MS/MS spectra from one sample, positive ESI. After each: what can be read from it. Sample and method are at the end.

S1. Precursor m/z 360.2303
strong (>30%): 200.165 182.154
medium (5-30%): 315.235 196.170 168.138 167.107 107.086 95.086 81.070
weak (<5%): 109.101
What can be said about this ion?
Fragments with one fitting formula: 168.138 C10H18NO+, 107.086 C8H11+, 95.086 C7H11+, 81.070 C6H9+. Formula candidates: C18H35NO4P+ (score 0.20, explains 92%). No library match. Retention 598 s.

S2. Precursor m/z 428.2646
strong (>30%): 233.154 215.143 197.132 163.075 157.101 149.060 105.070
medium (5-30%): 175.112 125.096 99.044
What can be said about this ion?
Peaks explained: 197.132 C15H17+, 157.101 C12H13+, 149.060 C9H9O2+. Likely formula C22H34O7 ([M+NH4]+, ion C22H38NO7+). Retention 599 s.

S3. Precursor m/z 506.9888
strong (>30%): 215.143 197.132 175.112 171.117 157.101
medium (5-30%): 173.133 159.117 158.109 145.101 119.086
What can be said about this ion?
Fragments with one fitting formula: 173.133 C13H17+, 171.117 C13H15+, 159.117 C12H15+, 157.101 C12H13+, 119.086 C9H11+. No formula scored well. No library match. Retention 599 s.

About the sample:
Source given for the study: environmental samples
MS platform: Q Exactive
Study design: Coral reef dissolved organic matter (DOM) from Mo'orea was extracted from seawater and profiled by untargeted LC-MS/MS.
Method: Q Exactive LC-MS/MS, PPL extract
Material: seawater DOM (PPL extract)
Setting: coral reef, Mo'orea
Dataset: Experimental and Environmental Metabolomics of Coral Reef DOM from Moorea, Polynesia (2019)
